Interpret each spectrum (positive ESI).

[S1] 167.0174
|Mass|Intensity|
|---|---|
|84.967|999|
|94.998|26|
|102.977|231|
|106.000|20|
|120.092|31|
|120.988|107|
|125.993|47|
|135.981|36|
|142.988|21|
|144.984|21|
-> Reads as inorganic or metal-containing ion. (p = 0.80). tR 103 s.

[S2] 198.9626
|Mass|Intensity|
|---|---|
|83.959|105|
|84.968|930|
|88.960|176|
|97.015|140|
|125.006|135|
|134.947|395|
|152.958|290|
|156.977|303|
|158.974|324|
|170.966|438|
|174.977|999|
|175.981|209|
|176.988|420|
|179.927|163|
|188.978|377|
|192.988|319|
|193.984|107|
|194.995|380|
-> Reads as inorganic or metal-containing ion. A better scan would help confirm this. (p = 0.78). tR 105 s.

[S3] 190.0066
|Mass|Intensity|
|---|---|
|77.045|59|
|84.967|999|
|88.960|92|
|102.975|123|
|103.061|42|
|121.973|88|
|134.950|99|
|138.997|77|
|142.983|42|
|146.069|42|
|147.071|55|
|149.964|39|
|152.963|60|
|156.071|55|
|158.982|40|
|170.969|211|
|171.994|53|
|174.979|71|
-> Reads as inorganic or metal-containing ion. A better scan would help confirm this. (p = 0.76). tR 105 s.

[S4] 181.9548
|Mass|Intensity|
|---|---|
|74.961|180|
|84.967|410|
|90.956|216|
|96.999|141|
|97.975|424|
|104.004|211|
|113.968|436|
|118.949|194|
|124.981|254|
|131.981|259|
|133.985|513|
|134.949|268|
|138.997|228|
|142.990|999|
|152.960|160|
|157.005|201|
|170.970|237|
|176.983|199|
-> Reads as inorganic or metal-containing ion. (p = 0.80). tR 106 s.

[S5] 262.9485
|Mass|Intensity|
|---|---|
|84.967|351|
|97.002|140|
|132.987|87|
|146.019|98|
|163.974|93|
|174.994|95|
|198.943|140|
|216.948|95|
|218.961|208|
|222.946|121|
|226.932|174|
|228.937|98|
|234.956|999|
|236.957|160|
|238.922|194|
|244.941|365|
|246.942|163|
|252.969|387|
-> Tentative composition C9H5Cl2O5+. A better scan would help confirm this. (p = 0.77). tR 107 s.
Peak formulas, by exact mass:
m/z 216.948 C8H3Cl2O3+ loss of CH2O2
m/z 218.961 C8H5Cl2O3+ loss of CO2
m/z 234.956 C8H5Cl2O4+ loss of CO
m/z 244.941 C9H3Cl2O4+ loss of H2O

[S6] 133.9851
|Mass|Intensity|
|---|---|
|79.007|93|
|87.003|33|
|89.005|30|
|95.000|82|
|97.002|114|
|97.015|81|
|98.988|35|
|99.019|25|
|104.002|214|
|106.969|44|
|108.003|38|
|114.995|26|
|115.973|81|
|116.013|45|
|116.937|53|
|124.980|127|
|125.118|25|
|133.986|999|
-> Reads as inorganic or metal-containing ion. A better scan would help confirm this. (p = 0.77). tR 107 s.

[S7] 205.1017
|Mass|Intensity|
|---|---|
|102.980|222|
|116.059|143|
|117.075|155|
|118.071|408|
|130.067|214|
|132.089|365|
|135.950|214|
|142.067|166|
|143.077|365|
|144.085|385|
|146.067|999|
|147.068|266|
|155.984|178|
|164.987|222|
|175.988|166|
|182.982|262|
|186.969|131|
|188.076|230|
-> Neutral losses: NH3 to 188.076. tR 108 s.

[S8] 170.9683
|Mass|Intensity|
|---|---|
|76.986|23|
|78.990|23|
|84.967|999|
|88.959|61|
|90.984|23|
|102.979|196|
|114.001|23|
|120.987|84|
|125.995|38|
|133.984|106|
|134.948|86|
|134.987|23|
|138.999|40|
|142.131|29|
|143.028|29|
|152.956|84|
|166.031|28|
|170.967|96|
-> Reads as inorganic or metal-containing ion. (p = 0.80). tR 112 s.

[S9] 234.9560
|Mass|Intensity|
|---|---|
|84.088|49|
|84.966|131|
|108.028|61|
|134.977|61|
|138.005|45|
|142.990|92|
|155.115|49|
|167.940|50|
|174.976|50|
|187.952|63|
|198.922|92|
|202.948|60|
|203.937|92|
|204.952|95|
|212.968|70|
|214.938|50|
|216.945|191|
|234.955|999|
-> Tentative composition C8H5Cl2O4+. tR 113 s.

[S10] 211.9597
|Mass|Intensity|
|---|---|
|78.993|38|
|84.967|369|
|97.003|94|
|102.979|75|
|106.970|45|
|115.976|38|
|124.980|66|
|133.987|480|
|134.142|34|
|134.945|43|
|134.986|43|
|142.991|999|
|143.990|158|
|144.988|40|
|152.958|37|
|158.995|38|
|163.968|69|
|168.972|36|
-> Reads as inorganic or metal-containing ion. (p = 0.80). tR 117 s.

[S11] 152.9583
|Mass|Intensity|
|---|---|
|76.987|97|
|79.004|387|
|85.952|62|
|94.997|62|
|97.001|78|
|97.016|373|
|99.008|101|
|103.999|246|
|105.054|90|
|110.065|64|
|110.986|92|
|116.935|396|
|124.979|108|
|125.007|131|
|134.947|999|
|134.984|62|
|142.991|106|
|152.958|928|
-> Unknown. tR 118 s.

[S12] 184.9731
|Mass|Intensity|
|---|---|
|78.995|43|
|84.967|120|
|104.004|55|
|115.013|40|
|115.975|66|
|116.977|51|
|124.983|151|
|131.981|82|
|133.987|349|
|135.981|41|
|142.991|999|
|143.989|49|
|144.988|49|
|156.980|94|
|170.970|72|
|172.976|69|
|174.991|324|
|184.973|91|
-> Reads as inorganic or metal-containing ion. (p = 0.80). tR 120 s.

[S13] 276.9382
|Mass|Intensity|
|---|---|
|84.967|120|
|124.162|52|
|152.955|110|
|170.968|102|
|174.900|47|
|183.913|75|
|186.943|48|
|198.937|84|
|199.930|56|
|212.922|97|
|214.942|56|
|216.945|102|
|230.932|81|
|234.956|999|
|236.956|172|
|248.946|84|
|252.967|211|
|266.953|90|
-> Reads as inorganic or metal-containing ion. (p = 0.80). tR 121 s.

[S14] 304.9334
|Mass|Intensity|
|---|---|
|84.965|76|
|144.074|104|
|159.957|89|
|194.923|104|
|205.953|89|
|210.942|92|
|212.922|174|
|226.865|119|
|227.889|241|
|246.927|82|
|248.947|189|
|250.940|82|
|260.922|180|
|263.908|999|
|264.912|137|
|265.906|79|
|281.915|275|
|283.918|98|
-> Reads as inorganic or metal-containing ion. A better scan would help confirm this. (p = 0.76). tR 122 s.

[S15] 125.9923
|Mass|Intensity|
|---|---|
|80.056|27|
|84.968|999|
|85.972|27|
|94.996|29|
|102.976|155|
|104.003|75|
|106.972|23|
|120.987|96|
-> Reads as inorganic or metal-containing ion. (p = 0.80). tR 126 s.

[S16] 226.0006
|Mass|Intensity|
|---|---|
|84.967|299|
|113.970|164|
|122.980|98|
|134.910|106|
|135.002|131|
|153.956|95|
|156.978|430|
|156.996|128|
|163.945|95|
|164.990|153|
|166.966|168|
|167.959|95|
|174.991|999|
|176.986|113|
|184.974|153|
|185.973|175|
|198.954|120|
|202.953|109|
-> Formula candidates: C5H8NO7S+ (47% of fragment height). tR 128 s.

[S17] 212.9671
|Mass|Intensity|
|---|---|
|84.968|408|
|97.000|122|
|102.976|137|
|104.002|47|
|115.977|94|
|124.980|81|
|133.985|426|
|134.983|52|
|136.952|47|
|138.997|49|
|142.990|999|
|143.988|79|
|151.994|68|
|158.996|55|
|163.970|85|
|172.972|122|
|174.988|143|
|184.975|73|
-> Reads as inorganic or metal-containing ion. (p = 0.80). tR 128 s.

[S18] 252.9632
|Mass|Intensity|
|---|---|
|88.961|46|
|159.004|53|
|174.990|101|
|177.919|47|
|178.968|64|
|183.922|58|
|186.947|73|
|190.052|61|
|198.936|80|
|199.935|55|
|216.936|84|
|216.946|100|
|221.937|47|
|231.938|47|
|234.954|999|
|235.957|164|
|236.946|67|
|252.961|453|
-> Reads as inorganic or metal-containing ion. A better scan would help confirm this. (p = 0.78). tR 132 s.

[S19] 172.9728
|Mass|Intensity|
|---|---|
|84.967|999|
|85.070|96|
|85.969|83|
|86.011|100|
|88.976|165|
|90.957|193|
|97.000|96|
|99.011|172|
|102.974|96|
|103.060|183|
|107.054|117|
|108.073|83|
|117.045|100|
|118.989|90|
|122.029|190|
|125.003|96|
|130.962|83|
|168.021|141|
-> Reads as inorganic or metal-containing ion. A better scan would help confirm this. (p = 0.78). tR 134 s.

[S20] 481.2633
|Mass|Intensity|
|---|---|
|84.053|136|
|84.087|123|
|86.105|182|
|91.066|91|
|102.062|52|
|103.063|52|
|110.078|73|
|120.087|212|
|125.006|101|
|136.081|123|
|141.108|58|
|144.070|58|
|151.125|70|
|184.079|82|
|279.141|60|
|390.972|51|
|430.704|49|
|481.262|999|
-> Not annotated. tR 140 s.

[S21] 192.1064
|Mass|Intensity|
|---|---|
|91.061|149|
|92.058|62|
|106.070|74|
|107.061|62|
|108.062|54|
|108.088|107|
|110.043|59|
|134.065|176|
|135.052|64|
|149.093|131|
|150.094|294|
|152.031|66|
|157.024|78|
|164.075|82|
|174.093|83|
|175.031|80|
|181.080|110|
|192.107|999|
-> Neutral losses: C2H4 to 164.075. tR 143 s.

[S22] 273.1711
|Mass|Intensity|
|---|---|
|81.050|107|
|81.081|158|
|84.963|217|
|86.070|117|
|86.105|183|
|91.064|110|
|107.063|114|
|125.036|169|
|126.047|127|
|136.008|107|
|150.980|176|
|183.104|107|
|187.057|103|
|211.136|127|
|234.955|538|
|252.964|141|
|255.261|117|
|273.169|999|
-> Not annotated. tR 144 s.

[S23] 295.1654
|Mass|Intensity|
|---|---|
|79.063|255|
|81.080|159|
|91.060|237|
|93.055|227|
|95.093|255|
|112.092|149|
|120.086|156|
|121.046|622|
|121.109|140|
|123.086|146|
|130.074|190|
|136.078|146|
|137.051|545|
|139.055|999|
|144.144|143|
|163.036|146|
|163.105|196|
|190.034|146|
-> Tentative composition C15H23N2O4+. This spectrum alone may not be enough to confirm it. Much of the strong signal is not assigned to this ion. tR 144 s.

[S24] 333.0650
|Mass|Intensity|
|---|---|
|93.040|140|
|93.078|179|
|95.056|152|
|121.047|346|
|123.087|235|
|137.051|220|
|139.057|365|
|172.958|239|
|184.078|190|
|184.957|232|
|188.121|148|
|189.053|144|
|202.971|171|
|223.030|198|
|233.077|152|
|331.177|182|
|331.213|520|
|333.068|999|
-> Tentative composition C12H14N4NaO4S+. Another ion of the same compound would help confirm this. tR 148 s.

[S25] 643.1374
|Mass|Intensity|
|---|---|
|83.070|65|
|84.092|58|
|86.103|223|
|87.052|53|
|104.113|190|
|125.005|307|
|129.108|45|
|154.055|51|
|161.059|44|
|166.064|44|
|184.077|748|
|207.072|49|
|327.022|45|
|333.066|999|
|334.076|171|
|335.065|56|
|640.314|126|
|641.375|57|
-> [2M+Na]+ of C12H14N4O4S; best candidate, uncertain: Sulfadimethoxine, COc1cc(NS(=O)(=O)c2ccc(N)cc2)nc(OC)n1. Likely class: Benzene and substituted derivatives. Another ion of the same compound would help confirm this. (p = 0.69). tR 149 s.
Peak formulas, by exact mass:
m/z 154.055 C4H12NO3S+
m/z 166.064 C10H9NNa+

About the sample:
Organism: Mus musculus
Acquired on: impact
Preparation in this study: Tissue homogenized in 50% methanol (aqueous) then 3:1 dichloromethane:methanol (organic); UHPLC C8 column, water/acetonitrile with 0.1% formic acid; Bruker Maxis Impact HD QTOF, positive mode, data-dependent MS/MS.
Run details: time: 8 weeks post-infection; material: ear tissue, lesion site or matched center; extract: organic (dichloromethane:methanol 3:1); treatment: Leishmania major infection
Data set: Leishmania major ear infection Apr 2017
